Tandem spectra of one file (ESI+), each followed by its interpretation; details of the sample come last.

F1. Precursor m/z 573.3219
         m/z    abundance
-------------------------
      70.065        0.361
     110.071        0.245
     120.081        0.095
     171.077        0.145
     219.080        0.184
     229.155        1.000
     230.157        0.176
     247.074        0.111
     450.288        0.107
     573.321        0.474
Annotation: By mass alone: 171.077 C7H11N2O3+, 110.071 C5H8N3+, 70.065 C4H8N+. Commonly read as 110.071 (histidine immonium), 70.065 (proline immonium), though other structures fit. It comes off at 446 s.

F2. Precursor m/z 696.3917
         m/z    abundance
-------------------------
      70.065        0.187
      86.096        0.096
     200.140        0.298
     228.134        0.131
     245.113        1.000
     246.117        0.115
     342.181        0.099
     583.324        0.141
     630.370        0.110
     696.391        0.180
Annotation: By mass alone: 86.096 C5H12N+. It comes off at 448 s.

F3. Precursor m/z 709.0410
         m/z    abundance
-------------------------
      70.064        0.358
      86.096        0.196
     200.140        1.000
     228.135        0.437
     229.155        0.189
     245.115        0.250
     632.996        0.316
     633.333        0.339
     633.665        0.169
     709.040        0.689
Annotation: By mass alone: 86.096 C5H12N+. Commonly read as 86.096 (leucine or isoleucine immonium), though other structures fit. It comes off at 449 s.

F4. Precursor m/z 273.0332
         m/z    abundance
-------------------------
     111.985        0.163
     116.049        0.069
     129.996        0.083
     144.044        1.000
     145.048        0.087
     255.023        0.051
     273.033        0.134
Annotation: Likely Indolokine A5, O=C(O)c1csc(C(=O)c2c[nH]c3ccccc23)n1 (C13H8N2O3S, [M+H]+). Class: Indoles and derivatives. (p = 0.74). It comes off at 450 s.
Annotated peaks: 273.033 precursor; 255.023 C13H7N2O2S+ (H2O lost); 144.044 C9H6NO+ (piece *C(=O)c1c[nH]c2ccccc12); 129.996 C4H4NO2S+ (piece *c1nc(C(=O)O)cs1); 116.049 C8H6N+ (piece *c1c[nH]c2ccccc12); 111.985 C4H2NOS+
Ranked candidates for C13H8N2O3S [M+H]+: Indolokine A5, O=C(O)c1csc(C(=O)c2c[nH]c3ccccc23)n1 (0.74); 1H-indole-3-carbonyl 1,3-thiazole-4-carboxylate, O=C(OC(=O)c1c[nH]c2ccccc12)c1cscn1 (0.03); not listed (0.23)

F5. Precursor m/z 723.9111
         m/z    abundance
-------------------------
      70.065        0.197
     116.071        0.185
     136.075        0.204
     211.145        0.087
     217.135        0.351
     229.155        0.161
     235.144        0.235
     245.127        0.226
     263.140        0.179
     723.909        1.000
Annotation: By mass alone: 136.075 C8H10NO+, 116.071 C5H10NO2+, 70.065 C4H8N+. Commonly read as 136.075 (tyrosine immonium), 70.065 (proline immonium), though other structures fit. It comes off at 451 s.

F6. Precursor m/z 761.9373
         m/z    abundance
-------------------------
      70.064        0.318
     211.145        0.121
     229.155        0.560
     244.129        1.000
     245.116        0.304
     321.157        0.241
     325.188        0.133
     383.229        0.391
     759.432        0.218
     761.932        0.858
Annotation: Unknown. It comes off at 451 s.

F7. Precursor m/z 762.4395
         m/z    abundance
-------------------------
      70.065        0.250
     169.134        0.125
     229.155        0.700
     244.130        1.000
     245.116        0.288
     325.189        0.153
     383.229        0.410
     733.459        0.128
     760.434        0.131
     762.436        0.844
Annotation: By mass alone: 169.134 C9H17N2O+. It comes off at 452 s.

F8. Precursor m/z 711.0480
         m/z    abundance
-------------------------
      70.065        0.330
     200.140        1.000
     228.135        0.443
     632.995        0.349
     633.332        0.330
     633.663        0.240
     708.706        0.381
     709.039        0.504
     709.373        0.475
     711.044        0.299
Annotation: By mass alone: 70.065 C4H8N+. Commonly read as 70.065 (proline immonium), though other structures fit. It comes off at 454 s.

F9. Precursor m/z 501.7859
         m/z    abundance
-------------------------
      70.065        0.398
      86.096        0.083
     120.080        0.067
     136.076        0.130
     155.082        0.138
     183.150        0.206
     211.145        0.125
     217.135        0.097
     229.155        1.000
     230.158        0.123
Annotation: By mass alone: 155.082 C7H11N2O2+, 136.076 C8H10NO+, 86.096 C5H12N+. It comes off at 455 s.

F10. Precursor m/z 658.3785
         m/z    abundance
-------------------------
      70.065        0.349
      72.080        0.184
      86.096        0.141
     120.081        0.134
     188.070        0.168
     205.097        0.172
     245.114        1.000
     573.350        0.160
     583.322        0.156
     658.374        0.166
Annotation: Not annotated. It comes off at 456 s.

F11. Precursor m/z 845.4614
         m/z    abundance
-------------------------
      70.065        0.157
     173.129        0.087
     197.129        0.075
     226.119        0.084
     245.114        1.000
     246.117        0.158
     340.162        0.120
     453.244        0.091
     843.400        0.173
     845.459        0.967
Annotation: By mass alone: 173.129 C8H17N2O2+, 70.065 C4H8N+. Commonly read as 70.065 (proline immonium), though other structures fit. It comes off at 459 s.

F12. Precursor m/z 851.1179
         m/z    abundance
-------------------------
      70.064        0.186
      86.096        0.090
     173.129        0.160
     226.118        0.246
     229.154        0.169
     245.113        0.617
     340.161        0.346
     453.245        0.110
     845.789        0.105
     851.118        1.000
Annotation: By mass alone: 173.129 C8H17N2O2+, 86.096 C5H12N+. It comes off at 459 s.

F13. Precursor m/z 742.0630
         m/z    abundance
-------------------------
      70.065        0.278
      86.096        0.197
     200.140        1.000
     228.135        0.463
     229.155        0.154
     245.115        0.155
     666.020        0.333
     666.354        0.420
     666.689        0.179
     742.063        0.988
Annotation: By mass alone: 86.096 C5H12N+, 70.065 C4H8N+. Commonly read as 86.096 (leucine or isoleucine immonium), 70.065 (proline immonium), though other structures fit. It comes off at 466 s.

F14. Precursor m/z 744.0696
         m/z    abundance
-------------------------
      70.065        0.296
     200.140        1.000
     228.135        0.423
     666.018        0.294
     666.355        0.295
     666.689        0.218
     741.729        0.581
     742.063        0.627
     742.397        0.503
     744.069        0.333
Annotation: By mass alone: 70.065 C4H8N+. Commonly read as 70.065 (proline immonium), though other structures fit. It comes off at 467 s.

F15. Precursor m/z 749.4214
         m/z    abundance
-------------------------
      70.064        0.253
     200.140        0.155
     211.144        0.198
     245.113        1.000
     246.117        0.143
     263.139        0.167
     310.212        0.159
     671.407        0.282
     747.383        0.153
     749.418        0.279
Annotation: Not annotated. It comes off at 467 s.

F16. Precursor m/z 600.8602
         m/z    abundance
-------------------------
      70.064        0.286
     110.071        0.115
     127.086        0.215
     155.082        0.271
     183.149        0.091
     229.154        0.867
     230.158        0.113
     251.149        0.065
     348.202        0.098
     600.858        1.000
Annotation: By mass alone: 155.082 C7H11N2O2+, 127.086 C6H11N2O+. It comes off at 468 s.

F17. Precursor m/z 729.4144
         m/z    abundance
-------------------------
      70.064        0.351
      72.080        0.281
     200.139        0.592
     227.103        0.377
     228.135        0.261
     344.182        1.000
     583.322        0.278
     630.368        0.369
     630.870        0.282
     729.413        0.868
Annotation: No annotation. It comes off at 477 s.

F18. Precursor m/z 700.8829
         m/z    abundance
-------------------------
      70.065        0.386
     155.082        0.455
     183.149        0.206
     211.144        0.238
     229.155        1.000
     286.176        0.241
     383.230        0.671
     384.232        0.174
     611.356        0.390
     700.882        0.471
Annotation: By mass alone: 70.065 C4H8N+. Commonly read as 70.065 (proline immonium), though other structures fit. It comes off at 483 s.

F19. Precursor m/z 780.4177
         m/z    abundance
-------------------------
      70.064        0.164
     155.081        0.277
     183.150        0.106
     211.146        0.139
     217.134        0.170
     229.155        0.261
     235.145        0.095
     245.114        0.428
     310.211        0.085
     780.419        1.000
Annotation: By mass alone: 155.081 C7H11N2O2+. It comes off at 486 s.

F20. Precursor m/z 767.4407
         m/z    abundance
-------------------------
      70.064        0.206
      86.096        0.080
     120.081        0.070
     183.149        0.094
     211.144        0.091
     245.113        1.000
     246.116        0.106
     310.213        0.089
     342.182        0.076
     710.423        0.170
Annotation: Unknown. It comes off at 487 s.

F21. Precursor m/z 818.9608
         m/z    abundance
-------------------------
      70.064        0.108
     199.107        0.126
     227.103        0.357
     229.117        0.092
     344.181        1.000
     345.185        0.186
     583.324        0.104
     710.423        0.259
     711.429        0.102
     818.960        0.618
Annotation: Unknown. It comes off at 503 s.

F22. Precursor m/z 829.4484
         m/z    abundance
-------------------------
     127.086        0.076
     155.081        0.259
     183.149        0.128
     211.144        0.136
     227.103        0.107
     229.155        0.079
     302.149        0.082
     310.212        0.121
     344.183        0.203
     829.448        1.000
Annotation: By mass alone: 155.081 C7H11N2O2+. It comes off at 504 s.

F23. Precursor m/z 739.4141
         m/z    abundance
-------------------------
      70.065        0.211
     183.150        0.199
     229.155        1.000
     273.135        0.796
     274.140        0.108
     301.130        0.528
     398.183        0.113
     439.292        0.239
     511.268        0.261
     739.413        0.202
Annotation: Likely formula C37H54N8O8 ([M+H]+, ion C37H55N8O8+). (p = 0.84). It comes off at 522 s.
Annotated peaks: 739.413 precursor; 398.183 C20H24N5O4+; 301.130 C15H17N4O3+; 273.135 C14H17N4O2+; 229.155 C11H21N2O3+; 70.065 C4H8N+

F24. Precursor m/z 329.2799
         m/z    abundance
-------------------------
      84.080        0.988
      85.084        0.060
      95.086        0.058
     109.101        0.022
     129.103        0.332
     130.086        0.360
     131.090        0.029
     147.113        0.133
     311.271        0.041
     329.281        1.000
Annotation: Tentatively Lauroyl Lysine, CCCCCCCCCCCC(=O)NCCCCC(N)C(=O)O or a related isomer (C18H36N2O3, [M+H]+). (p = 0.63). It comes off at 525 s.
Annotated peaks: 329.281 precursor; 147.113 C6H15N2O2+; 130.086 C6H12NO2+; 129.103 C6H13N2O+; 95.086 C7H11+; 84.080 C5H10N+
Ranked candidates for C18H36N2O3 [M+H]+: Lauroyl Lysine, CCCCCCCCCCCC(=O)NCCCCC(N)C(=O)O (0.63); Lys-C12:0, CCCCCCCCCCCC(=O)NC(CCCCN)C(=O)O (0.10); not listed (0.27)

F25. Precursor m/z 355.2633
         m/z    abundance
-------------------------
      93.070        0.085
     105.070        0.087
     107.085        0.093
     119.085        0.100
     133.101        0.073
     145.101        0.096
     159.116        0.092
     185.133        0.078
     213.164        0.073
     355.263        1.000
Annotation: Likely formula C24H38O4 ([M+H-2H2O]+, ion C24H35O2+). Class: Steroids and steroid derivatives. (p = 0.83). It comes off at 541 s.
Annotated peaks: 355.263 precursor; 213.164 C16H21+; 185.133 C14H17+; 159.116 C12H15+; 145.101 C11H13+; 133.101 C10H13+; 119.085 C9H11+; 107.085 C8H11+; 105.070 C8H9+; 93.070 C7H9+
Ranked candidates for C24H38O4 [M+H-2H2O]+: Apocholic acid, CC(CCC(=O)O)C1CCC2=C3CCC4CC(O)CCC4(C)C3CC(O)C21C (0.19); CC(CCC(=O)O)C1CCC2C3C(O)CC4CCC=CC4(C)C3CC(O)C12C (0.11); not listed (0.70)

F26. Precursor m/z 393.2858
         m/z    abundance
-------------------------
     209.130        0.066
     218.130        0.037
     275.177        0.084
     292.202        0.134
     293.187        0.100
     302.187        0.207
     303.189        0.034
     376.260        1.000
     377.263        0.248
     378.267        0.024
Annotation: Tentatively CC(C)(C)C(=O)Nc1cc(NC(=O)C(C)(C)C)cc(NC(=O)C(C)(C)C)c1 (C21H33N3O3, [M+NH4]+). Class: Benzene and substituted derivatives. (p = 0.67). It comes off at 570 s.
Annotated peaks: 376.260 C21H34N3O3+ (NH3 lost); 302.187 C19H26O3+•; 292.202 C16H26N3O2+
Ranked candidates for C21H33N3O3 [M+NH4]+: CC(C)(C)C(=O)Nc1cc(NC(=O)C(C)(C)C)cc(NC(=O)C(C)(C)C)c1 (0.67); N-[3,5-bis(2-methylbutanoylamino)phenyl]-2-methylbutanamide, CCC(C)C(=O)Nc1cc(NC(=O)C(C)CC)cc(NC(=O)C(C)CC)c1 (0.05); not listed (0.28)

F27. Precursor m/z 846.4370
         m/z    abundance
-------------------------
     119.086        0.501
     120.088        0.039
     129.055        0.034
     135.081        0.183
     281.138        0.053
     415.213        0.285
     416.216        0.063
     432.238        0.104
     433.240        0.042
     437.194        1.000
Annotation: By mass alone: 135.081 C9H11O+, 119.086 C9H11+. It comes off at 613 s.

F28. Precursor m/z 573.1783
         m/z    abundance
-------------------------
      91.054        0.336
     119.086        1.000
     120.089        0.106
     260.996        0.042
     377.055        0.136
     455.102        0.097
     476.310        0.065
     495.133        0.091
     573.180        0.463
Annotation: By mass alone: 119.086 C9H11+, 91.054 C7H7+. Commonly read as 91.054 (benzyl or tropylium), though other structures fit. It comes off at 614 s.

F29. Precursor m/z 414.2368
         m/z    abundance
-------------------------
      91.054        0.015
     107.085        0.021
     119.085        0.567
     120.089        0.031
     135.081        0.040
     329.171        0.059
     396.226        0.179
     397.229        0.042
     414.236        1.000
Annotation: Mass differences fit H2O to 396.226. By mass alone: 119.085 C9H11+. It comes off at 649 s.

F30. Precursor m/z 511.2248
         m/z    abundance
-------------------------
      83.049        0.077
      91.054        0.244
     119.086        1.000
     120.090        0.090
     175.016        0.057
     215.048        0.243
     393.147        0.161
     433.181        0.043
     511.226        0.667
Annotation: Tentative composition C29H36O6P+. (p = 0.78). It comes off at 697 s.
Annotated peaks: 511.226 precursor; 393.147 C20H26O6P+; 215.048 C9H12O4P+; 175.016 C6H8O4P+; 119.086 C9H11+; 91.054 C7H7+; 83.049 C5H7O+
Ranked candidates for C29H35O6P [M+H]+: CC(C)(c1ccccc1)c1ccc(OP2(=O)OCC(CO)(CO)CO2)c(C(C)(C)c2ccccc2)c1 (in silico) (0.10); not listed (0.90)

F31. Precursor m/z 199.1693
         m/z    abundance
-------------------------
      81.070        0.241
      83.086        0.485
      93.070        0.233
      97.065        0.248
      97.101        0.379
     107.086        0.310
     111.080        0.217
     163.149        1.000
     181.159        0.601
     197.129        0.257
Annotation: Likely 5-Dodecanolide, CCCCCCCC1CCCC(=O)O1 (C12H22O2, [M+H]+). Class: Lactones. (p = 0.71). It comes off at 698 s.
Annotated peaks: 181.159 C12H21O+ (H2O lost); 163.149 C12H19+ (2 H2O lost); 111.080 C7H11O+ (C5H12O lost); 107.086 C8H11+ (C4H12O2 lost); 97.101 C7H13+; 97.065 C6H9O+; 93.070 C7H9+; 83.086 C6H11+; 81.070 C6H9+
Ranked candidates for C12H22O2 [M+H]+: 5-Dodecanolide, CCCCCCCC1CCCC(=O)O1 (0.71); gamma-Dodecalactone, CCCCCCCCC1CCC(=O)O1 (0.05); 7-Hexyloxepan-2-one, CCCCCCC1CCCCC(=O)O1 (0.05); not listed (0.19)

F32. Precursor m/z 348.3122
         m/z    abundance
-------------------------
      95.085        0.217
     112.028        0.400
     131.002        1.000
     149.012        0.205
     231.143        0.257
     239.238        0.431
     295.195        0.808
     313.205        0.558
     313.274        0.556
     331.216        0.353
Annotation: Ion formula C19H42NO4+; adduct and structure open. Much of the strong signal is not assigned to this ion. It comes off at 880 s.

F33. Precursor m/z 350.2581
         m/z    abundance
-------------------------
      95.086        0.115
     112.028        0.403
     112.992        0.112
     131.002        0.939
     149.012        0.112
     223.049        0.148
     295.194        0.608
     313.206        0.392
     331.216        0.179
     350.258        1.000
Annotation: By mass alone: 95.086 C7H11+. It comes off at 884 s.

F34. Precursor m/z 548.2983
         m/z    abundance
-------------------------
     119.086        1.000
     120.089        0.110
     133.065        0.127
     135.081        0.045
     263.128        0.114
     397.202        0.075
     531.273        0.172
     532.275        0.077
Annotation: Mass differences fit NH3 to 531.273. By mass alone: 119.086 C9H11+. It comes off at 928 s.

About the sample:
Species: Burkholderia
MS platform: impact
Time: 48 h
Strain: Burkholderia dolosa AU1058
Extract: solid-phase extraction
Medium: LB
Data set: Burkholderia trimethoprim LB
Keywords: Burkholderia, Trimethoprim
MassIVE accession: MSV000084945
